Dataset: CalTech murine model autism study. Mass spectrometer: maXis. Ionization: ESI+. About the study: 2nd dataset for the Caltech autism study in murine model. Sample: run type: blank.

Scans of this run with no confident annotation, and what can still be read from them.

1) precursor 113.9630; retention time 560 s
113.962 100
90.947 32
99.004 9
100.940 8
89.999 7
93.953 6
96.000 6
Likely inorganic or metal-containing ion.

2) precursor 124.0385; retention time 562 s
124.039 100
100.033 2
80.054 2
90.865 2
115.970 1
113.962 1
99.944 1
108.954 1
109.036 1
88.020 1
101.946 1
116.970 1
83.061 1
Ion formula probably C6H6NO2+. This scan alone may not settle the call.

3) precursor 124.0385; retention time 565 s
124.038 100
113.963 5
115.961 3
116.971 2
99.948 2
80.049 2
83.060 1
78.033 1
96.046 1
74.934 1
Ion formula probably C6H6NO2+. This scan alone may not settle the call.

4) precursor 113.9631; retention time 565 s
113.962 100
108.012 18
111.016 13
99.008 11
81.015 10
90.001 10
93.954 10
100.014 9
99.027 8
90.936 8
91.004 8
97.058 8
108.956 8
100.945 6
Probably not a sample metabolite as such: iron adduct ion, FeC2H4NO+. This scan alone may not settle the call.

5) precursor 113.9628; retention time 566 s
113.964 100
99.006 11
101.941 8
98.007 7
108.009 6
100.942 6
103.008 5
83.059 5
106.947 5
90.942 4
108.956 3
Likely inorganic or metal-containing ion. This scan alone may not settle the call.

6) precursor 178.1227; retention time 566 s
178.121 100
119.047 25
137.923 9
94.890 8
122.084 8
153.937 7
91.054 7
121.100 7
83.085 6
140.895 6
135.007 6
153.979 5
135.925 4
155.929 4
Ion formula probably C11H16NO+.

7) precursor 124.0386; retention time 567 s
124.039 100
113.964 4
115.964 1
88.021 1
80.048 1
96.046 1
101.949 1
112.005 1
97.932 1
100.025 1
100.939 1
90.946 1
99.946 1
The ion is C6H6NO2+. This scan alone may not settle the call.

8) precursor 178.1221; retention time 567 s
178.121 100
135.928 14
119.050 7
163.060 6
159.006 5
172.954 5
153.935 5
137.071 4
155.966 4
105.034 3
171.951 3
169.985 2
Ion formula probably C11H16NO+. This scan alone may not settle the call.

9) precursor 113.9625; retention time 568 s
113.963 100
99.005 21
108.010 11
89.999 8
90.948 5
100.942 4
Likely inorganic or metal-containing ion. This scan alone may not settle the call.

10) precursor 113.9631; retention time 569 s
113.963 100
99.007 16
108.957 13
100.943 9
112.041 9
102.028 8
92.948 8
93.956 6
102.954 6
Likely inorganic or metal-containing ion. This scan alone may not settle the call.

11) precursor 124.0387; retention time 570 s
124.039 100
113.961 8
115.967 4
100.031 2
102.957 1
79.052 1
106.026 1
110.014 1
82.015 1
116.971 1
The ion is C6H6NO2+. This scan alone may not settle the call.

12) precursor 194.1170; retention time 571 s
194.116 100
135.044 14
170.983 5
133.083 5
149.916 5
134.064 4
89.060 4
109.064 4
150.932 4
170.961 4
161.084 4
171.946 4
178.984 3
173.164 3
Ion C11H16NO2+, likely [M+H]+ of C11H15NO2; structure open.

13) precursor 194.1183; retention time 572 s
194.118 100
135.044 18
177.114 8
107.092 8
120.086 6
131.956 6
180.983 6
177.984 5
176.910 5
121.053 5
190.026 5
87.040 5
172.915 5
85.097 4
Ion formula probably C11H16NO2+. This scan alone may not settle the call.

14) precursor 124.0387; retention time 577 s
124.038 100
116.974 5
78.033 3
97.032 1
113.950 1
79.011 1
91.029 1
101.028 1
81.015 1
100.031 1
Ion formula probably C6H6NO2+.

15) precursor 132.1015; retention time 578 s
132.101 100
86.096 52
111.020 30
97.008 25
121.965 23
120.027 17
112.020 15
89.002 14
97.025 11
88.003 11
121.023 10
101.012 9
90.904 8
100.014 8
Ion C6H14NO2+, likely [M+H]+ of C6H13NO2; structure open.

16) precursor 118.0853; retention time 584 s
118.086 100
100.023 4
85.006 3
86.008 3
Ion formula probably C5H12NO2+. This scan alone may not settle the call.

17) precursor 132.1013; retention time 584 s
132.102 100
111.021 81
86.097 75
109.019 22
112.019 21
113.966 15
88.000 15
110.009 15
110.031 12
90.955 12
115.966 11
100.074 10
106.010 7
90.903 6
The ion is C6H14NO2+.

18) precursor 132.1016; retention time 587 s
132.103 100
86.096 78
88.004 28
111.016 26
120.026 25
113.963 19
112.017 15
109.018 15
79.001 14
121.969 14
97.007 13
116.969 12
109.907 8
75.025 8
[M+H]+ of C6H13NO2; a weak lead is Leucine, CC(C)CC(N)C(=O)O or something close to it.

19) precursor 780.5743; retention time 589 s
184.075 100 C12H10NO+
591.537 94 C38H71O4+
195.002 51
592.534 40
693.979 24
198.972 20
589.508 20
604.536 18
721.475 17
590.525 13 C34H73NO4P+
605.544 10
146.979 10
353.303 10 C22H41O3+
593.532 9
Ion formula probably C41H83NO10P+. Likely class: Glycerophospholipids.

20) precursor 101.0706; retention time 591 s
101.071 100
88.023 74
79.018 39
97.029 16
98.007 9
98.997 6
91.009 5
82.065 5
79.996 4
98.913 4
Ion C4H9N2O+, likely [M+H]+ of C4H8N2O; structure open. Some main peaks are unassigned, so the spectrum may be mixed.

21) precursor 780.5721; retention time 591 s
184.072 100 C5H15NO4P+
591.531 82 C38H71O4+
592.535 53
195.001 36
693.990 34
590.524 15 C34H73NO4P+
198.975 15
593.532 15
778.083 13
589.503 13 C34H69O7+
721.472 10
146.984 9 C4H4O4P+
597.485 8
778.529 7
Ion formula probably C41H83NO10P+. Likely class: Glycerophospholipids. This scan alone may not settle the call.

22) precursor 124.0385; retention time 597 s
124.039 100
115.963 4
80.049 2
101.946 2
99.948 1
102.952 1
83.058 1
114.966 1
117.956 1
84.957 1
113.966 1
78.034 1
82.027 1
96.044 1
Ion formula probably C6H6NO2+. This scan alone may not settle the call.

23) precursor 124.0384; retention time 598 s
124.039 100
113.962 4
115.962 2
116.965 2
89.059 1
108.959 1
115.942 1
Ion formula probably C6H6NO2+. This scan alone may not settle the call.

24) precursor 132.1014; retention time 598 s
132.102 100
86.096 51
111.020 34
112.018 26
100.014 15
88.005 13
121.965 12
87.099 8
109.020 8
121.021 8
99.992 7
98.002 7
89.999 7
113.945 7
[M+H]+ of C6H13NO2; a weak lead is Leucine, CC(C)CC(N)C(=O)O or something close to it.

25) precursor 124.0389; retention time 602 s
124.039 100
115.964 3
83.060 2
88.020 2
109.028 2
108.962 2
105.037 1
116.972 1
Ion formula probably C6H6NO2+.

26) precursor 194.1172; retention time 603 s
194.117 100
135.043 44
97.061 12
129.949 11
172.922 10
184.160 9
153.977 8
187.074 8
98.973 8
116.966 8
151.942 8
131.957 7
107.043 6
Ion formula probably C11H16NO2+.

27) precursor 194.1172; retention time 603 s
194.116 100 C11H16NO2+ precursor
135.043 41 C8H7O2+ (loss of C3H9N)
136.049 12
153.090 12 C9H13O2+ (loss of C2H3N)
162.048 11
169.942 9
173.949 7
189.997 7
154.943 6
190.925 4
Ion formula probably C11H16NO2+.

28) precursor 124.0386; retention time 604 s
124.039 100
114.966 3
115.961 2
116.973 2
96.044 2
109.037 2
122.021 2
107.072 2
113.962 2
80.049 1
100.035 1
The ion is C6H6NO2+. This scan alone may not settle the call.

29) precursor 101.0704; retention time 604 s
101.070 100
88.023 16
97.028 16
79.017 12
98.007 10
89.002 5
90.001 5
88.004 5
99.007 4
Ion formula probably C4H9N2O+. This scan alone may not settle the call.
